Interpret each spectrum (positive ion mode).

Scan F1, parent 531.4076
57.070 | 26 C4H9+ / 69.070 | 5 C5H9+ / 71.086 | 24 C5H11+ / 73.028 | 22 C3H5O2+ / 77.006 | 4 / 83.085 | 4 C6H11+ / 85.101 | 17 C6H13+ / 97.101 | 7 C7H13+ / 99.117 | 2 / 105.001 | 100 C3H5O2S+ / 111.117 | 5 C8H15+ / 123.011 | 5 C3H7O3S+
Interpretation: [M+H]+ of C30H58O5S; probably CCCCCCCCCCCCOC(=O)CCSCCC(=O)OCCCCCCC(O)CCCCC or a near isomer. Confidence 0.87. Observed at 9.6 min.
Ranked candidates for C30H58O5S [M+H]+: Didodecyl 3,3'-sulphinylbispropionate, CCCCCCCCCCCCOC(=O)CC[S+]([O-])CCC(=O)OCCCCCCCCCCCC: 30% | CCCCCCCCCCCCOC(=O)CCSCCC(=O)OCCCCCCC(O)CCCCC: 5% | CCCCCCCCCCCCOC(=O)CCSCC(O)C(=O)OCCCCCCCCCCCC: 4% | CC(C)CCCCCCCCCOC(=O)CC[S+]([O-])CCC(=O)OCCCCCCCCCC(C)C (in silico): 3% | CCCCCCCCCCCCOC(=O)CCSCCC(=O)OCCCCCCCCCCCCO (in silico): 3% | none of these: 55%

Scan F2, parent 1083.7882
263.198 | 5 C15H28NaO2+ / 313.181 | 100 / 314.184 | 13 / 354.207 | 3 / 553.390 | 27 / 554.393 | 8
Interpretation: [2M+Na]+ of C30H58O5S; probably CCCCCCCCCCCCOC(=O)CCSCCC(=O)OCCCCCCC(O)CCCCC or a near isomer. This ion alone may not settle the call. Confidence 0.81. Observed at 9.6 min.

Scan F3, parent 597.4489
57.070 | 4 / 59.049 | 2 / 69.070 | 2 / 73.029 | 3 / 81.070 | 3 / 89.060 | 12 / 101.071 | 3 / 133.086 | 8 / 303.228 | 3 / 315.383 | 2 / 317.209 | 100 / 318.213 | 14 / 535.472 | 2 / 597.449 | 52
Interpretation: Small ions: 133.086 C6H13O3+, 89.060 C4H9O2+. Observed at 9.5 min.

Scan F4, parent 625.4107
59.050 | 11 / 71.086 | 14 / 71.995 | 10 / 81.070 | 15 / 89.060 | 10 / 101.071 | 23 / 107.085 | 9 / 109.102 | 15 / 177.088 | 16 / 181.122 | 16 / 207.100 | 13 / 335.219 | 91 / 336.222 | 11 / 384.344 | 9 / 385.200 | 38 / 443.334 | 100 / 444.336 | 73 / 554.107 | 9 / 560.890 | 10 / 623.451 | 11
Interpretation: Small ions: 109.102 C8H13+, 107.085 C8H11+, 101.071 C4H9N2O+, 89.060 C4H9O2+, 81.070 C6H9+, 71.086 C5H11+, 59.050 C3H7O+. Observed at 9.6 min.

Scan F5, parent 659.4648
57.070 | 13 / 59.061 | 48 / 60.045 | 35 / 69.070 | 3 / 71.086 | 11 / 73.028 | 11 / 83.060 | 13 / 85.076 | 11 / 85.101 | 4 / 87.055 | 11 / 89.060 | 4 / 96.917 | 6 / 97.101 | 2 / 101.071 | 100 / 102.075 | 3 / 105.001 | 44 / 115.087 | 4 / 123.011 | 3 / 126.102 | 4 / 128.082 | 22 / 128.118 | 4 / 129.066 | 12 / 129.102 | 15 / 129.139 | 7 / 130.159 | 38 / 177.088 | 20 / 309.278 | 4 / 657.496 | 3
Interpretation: Small ions: 130.159 C8H20N+, 129.139 C7H17N2+, 129.102 C6H13N2O+, 129.066 C5H9N2O2+, 128.082 C5H10N3O+, 101.071 C4H9N2O+, 87.055 C3H7N2O+, 85.076 C4H9N2+, 83.060 C4H7N2+, 73.028 C3H5O2+, 71.086 C5H11+, 60.045 C2H6NO+, 59.061 C2H7N2+, 57.070 C4H9+. Observed at 9.7 min.

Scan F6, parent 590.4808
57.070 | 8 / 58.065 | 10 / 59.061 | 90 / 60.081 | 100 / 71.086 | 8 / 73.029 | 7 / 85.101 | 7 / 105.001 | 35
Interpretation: Small ions: 85.101 C6H13+, 73.029 C3H5O2+, 71.086 C5H11+, 60.081 C3H10N+, 59.061 C2H7N2+, 58.065 C3H8N+, 57.070 C4H9+. Observed at 9.7 min.

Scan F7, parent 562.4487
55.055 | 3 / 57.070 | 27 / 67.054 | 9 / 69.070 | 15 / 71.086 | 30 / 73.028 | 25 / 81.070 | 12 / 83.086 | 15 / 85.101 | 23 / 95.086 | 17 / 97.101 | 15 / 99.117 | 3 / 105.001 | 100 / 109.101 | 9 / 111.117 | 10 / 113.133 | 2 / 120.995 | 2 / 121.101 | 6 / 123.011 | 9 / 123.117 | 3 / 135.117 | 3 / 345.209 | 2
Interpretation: Ranked ion formulas (unconfirmed): C31H64NO5S+ 0.19. Small ions: 121.101 C9H13+, 111.117 C8H15+, 109.101 C8H13+, 97.101 C7H13+, 95.086 C7H11+, 85.101 C6H13+, 83.086 C6H11+, 81.070 C6H9+, 73.028 C3H5O2+, 71.086 C5H11+, 69.070 C5H9+, 67.054 C5H7+, 57.070 C4H9+. Observed at 9.7 min.

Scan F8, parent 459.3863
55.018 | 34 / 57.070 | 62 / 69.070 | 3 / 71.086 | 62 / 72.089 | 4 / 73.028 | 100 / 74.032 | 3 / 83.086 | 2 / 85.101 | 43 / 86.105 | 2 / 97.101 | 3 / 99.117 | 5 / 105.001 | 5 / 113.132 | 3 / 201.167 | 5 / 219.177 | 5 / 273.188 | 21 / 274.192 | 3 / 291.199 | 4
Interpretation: Ranked ion formulas (unconfirmed): C27H55O3S+ 0.41. Small ions: 85.101 C6H13+, 73.028 C3H5O2+, 71.086 C5H11+, 57.070 C4H9+, 55.018 C3H3O+. Observed at 9.6 min.

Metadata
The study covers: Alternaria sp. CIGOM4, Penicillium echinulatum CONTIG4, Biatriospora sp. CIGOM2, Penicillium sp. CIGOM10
MS platform: Q Exactive Plus
Material: rice culture organic extract
Study: CIGOM SELECTED 15 g 20210726 MASSIVE
